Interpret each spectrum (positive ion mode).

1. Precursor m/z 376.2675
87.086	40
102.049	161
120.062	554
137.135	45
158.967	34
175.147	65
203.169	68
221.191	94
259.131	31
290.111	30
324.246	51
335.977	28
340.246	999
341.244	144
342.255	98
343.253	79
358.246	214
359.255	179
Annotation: Best ion formula, uncertain: C19H38NO6+.

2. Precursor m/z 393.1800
79.052	6	C6H7+
97.075	6	C5H9N2+
103.052	6	C8H7+
245.127	25	C14H17N2O2+
393.178	999	C23H25N2O4+ (precursor)
Annotation: Best ion formula, uncertain: C23H25N2O4+.
Candidates for C23H24N2O4 [M+H]+, with the chance of each: O=C(CCc1ccccc1O)N1CCC23OCC(c4ccccc4)N2C(=O)CC13 (28%); O=C(Cc1ccc(CO)cc1)N1CCC23OCC(c4ccccc4)N2C(=O)CC13 (8%); O=C(CCc1cccc(O)c1)N1CCC23OCC(c4ccccc4)N2C(=O)CC13 (7%); O=C(CCOc1ccccc1)N1CCC23OCC(c4ccccc4)N2C(=O)CC13 (6%); O=C(CCOc1ccccc1)N1CCC23OC(c4ccccc4)CN2C(=O)CC13 (5%); none of these (46%)

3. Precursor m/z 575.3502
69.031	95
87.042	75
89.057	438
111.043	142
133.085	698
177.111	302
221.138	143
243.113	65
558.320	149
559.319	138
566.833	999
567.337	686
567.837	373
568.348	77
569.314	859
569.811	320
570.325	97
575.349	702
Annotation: Mass differences fit NH3 to 558.320. Fragments with one fitting formula: 133.085 C6H13O3+, 87.042 C4H7O2+.

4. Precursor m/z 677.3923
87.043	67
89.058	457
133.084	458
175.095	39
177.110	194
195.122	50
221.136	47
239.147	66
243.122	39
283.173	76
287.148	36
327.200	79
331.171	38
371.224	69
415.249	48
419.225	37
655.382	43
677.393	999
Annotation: Fragments with one fitting formula: 89.058 C4H9O2+, 87.043 C4H7O2+.

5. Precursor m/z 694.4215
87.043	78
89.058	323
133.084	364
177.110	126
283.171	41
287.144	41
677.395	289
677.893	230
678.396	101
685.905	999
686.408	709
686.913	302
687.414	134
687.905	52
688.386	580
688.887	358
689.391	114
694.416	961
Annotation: Fragments with one fitting formula: 89.058 C4H9O2+, 87.043 C4H7O2+.

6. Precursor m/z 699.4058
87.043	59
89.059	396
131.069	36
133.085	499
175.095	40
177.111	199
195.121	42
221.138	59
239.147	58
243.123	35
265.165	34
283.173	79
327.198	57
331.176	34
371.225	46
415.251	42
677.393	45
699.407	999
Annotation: Fragments with one fitting formula: 89.059 C4H9O2+, 87.043 C4H7O2+.

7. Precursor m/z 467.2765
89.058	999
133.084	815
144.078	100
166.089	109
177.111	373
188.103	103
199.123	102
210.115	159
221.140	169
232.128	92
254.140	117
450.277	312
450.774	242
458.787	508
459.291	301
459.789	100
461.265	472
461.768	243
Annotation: Fragments with one fitting formula: 89.058 C4H9O2+.

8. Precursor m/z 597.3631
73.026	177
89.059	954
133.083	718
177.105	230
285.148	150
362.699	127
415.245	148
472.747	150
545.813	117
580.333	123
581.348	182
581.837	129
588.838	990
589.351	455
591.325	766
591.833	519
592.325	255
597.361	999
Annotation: Mass differences fit NH3 to 580.333. Fragments with one fitting formula: 89.059 C4H9O2+.

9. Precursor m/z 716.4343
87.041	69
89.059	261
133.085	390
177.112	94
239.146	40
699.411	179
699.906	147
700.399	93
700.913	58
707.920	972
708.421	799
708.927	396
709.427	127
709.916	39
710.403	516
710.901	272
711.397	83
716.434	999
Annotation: Fragments with one fitting formula: 133.085 C6H13O3+, 89.059 C4H9O2+.

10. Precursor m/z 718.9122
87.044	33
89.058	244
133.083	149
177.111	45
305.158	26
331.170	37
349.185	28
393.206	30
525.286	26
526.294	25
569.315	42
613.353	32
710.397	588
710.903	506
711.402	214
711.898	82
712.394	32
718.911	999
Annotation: Fragments with one fitting formula: 89.058 C4H9O2+, 87.044 C4H7O2+.

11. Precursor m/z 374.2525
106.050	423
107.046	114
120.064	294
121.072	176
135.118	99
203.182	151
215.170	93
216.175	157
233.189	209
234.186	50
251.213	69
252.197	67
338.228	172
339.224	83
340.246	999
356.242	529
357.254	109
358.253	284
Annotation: Best ion formula, uncertain: C19H36NO6+.

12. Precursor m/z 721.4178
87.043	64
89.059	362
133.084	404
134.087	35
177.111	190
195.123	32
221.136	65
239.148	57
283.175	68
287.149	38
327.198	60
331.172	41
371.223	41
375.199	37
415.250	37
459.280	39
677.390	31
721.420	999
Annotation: Fragments with one fitting formula: 89.059 C4H9O2+, 87.043 C4H7O2+.

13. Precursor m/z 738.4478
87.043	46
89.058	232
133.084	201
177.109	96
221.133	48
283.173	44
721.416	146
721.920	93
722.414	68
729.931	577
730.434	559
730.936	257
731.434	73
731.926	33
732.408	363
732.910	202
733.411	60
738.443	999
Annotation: Mass differences fit NH3 to 721.416. Fragments with one fitting formula: 89.058 C4H9O2+, 87.043 C4H7O2+.

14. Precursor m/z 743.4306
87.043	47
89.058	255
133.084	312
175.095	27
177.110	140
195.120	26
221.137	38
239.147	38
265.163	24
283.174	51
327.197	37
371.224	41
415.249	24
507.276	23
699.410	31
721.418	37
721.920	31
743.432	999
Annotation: Fragments with one fitting formula: 89.058 C4H9O2+, 87.043 C4H7O2+.

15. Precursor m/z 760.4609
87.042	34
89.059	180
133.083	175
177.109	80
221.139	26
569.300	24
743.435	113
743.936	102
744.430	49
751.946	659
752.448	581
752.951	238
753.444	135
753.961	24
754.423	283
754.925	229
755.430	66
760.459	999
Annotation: Fragments with one fitting formula: 89.059 C4H9O2+, 87.042 C4H7O2+.
